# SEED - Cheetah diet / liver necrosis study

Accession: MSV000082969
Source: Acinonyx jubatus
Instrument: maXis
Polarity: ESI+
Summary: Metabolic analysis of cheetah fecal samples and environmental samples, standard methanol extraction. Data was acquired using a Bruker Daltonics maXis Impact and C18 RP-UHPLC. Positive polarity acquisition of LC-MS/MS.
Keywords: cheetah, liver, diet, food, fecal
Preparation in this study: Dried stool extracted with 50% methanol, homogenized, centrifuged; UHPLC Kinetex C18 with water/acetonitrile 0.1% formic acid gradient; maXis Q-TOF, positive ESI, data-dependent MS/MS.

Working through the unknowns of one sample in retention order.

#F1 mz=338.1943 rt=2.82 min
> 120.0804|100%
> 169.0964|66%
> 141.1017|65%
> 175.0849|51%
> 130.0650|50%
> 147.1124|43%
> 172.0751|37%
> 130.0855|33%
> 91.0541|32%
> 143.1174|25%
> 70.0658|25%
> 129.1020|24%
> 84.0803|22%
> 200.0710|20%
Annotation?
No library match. No confident formula. Low-mass fragments fit 130.0650 C9H8N+, 120.0804 C8H10N+, 91.0541 C7H7+, 84.0803 C5H10N+, 70.0658 C4H8N+.

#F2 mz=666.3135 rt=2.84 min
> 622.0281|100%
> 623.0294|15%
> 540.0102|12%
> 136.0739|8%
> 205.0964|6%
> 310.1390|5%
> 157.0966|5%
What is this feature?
The ion is C26H48N7O11S+. A better scan would help confirm this. Some main peaks are unassigned, so the spectrum may be mixed.

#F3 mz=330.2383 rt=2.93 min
> 86.0958|100% C5H12N+
> 185.1644|87% C10H21N2O+ loss of C6H11NO3
> 231.1683|43% C11H23N2O3+ loss of C5H9NO
> 72.0807|40% C4H10N+
> 149.0606|14% C9H9O2+ loss of C7H23N3O2
> 105.0323|8% C7H5O+
> 217.1559|8%
> 70.0643|7% C4H8N+
> 130.0603|7% C4H8N3O2+
> 253.0946|7%
> 186.1666|6%
> 84.0809|6% C5H10N+
> 84.0604|5%
> 184.0227|5%
Identity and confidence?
C16H32N3O4+; most likely C16H31N3O4 as [M+H]+. No structure assigned.
Structure candidates for C16H31N3O4 [M+H]+, most likely first: Leu-Val-Val, CC(C)CC(N)C(=O)NC(C(=O)NC(C(=O)O)C(C)C)C(C)C, p=0.11; Ile-Val-Val, CCC(C)C(N)C(=O)NC(C(=O)NC(C(=O)O)C(C)C)C(C)C, p=0.05; Val-Ile-Val, CCC(C)C(NC(=O)C(N)C(C)C)C(=O)NC(C(=O)O)C(C)C, p=0.05; Val-Leu-Val, CC(C)CC(NC(=O)C(N)C(C)C)C(=O)NC(C(=O)O)C(C)C, p=0.03; none of these, p=0.76

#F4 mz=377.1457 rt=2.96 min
> 243.0871|100%
> 120.0801|29% C8H10N+
> 377.1445|25% C17H21N4O6+ (precursor)
> 172.0840|24%
> 198.0644|11% C11H8N3O+ loss of C6H13NO5
> 244.0903|11%
> 141.1035|10%
> 216.0753|9% C11H10N3O2+ loss of C6H11NO4
> 86.0966|8% C5H12N+
> 200.0767|8%
> 164.0710|8% C9H10NO2+
> 136.0744|8% C8H10NO+
> 169.0975|8% C8H13N2O2+
> 127.0852|6% C6H11N2O+
Best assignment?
Likely Riboflavin, Cc1cc2nc3c(=O)[nH]c(=O)nc-3n(CC(O)C(O)C(O)CO)c2cc1C (C17H20N4O6, [M+H]+). Class: Pteridines and derivatives.
Structure candidates for C17H20N4O6 [M+H]+, most likely first: Riboflavin, Cc1cc2nc3c(=O)[nH]c(=O)nc-3n(CC(O)C(O)C(O)CO)c2cc1C, p=0.84; none of these, p=0.16

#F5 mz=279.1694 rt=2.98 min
> 86.0966|100% C5H12N+ loss of C10H11NO3
> 120.0808|50% C8H10N+ loss of C7H13NO3
> 166.0847|13% C9H12NO2+ loss of C6H11NO
> 121.0835|7%
> 69.0710|7% C5H9+
> 87.1000|4%
> 131.0506|3%
Identity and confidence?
[M+H]+ of C15H22N2O3; probably H-Ile-Phe, CCC(C)C(N)C(=O)NC(Cc1ccccc1)C(=O)O or a near isomer. Class: Carboxylic acids and derivatives.
Structure candidates for C15H22N2O3 [M+H]+, most likely first: H-Ile-Phe, CCC(C)C(N)C(=O)NC(Cc1ccccc1)C(=O)O, p=0.35; H-Leu-Phe-OH, CC(C)CC(N)C(=O)NC(Cc1ccccc1)C(=O)O, p=0.22; none of these, p=0.43

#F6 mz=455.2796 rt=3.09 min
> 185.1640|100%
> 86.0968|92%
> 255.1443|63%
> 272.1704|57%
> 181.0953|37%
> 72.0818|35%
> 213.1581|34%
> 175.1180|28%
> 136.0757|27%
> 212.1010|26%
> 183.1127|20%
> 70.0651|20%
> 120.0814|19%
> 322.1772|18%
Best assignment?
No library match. No confident formula. Low-mass fragments fit 120.0814 C8H10N+, 86.0968 C5H12N+, 72.0818 C4H10N+, 70.0651 C4H8N+.

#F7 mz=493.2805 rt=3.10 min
> 493.2798|100% C28H37N4O4+ (precursor)
> 265.0849|67% C17H13O3+
> 229.2023|25% C11H25N4O+
> 155.1171|24% C8H15N2O+
> 251.0697|23% C16H11O3+
> 464.2545|14% C27H34N3O4+ loss of CH3N
> 266.0889|13%
> 214.1912|12% C11H24N3O+
> 119.0495|8% C8H7O+
> 476.2545|8% C28H34N3O4+ loss of NH3
> 322.1435|7% C20H20NO3+ loss of C8H17N3O
> 450.2387|7% C26H32N3O4+ loss of C2H5N
> 169.1323|6% C9H17N2O+
> 348.1571|5% C22H22NO3+ loss of C6H15N3O
Annotation?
Tentatively O=C1C2c3cc(ccc3OC2c2ccc(O)cc2)C2CC(O)=NCCCN1CCCCNCCCN2 or a related isomer (C28H36N4O4, [M+H]+).
Structure candidates for C28H36N4O4 [M+H]+, most likely first: O=C1C2c3cc(ccc3OC2c2ccc(O)cc2)C2CC(O)=NCCCN1CCCCNCCCN2, p=0.35; O=C1CC2NCCCNCCCCN(CCCN1)C(=O)C=Cc1ccc(O)c(c1)Oc1ccc2cc1, p=0.12; O=C1CC2NCCCNCCCCN(CCCN1)C(=O)C1c3c(cccc32)OC1c1ccc(O)cc1, p=0.11; O=C1CC2NCCCCNCCCN(CCCN1)C(=O)C1c3cc2ccc3OC1c1ccc(O)cc1, p=0.06; none of these, p=0.36

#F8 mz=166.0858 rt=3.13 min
> 120.0805|100% C8H10N+ loss of CH2O2
> 103.0545|83% C8H7+ loss of CH5NO2
> 84.9607|32%
> 121.0839|11%
> 93.0700|10% C7H9+ loss of C2H3NO2
> 148.0409|10%
> 104.0566|8%
> 77.0386|6% C6H5+ loss of C3H7NO2
> 120.0422|6%
> 92.0554|6%
Identity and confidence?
[M+H]+ of C9H11NO2; best candidate, uncertain: Phenylalanine, NC(Cc1ccccc1)C(=O)O. Class: Carboxylic acids and derivatives.
Structure candidates for C9H11NO2 [M+H]+, most likely first: Phenylalanine, NC(Cc1ccccc1)C(=O)O, p=0.59; none of these, p=0.41
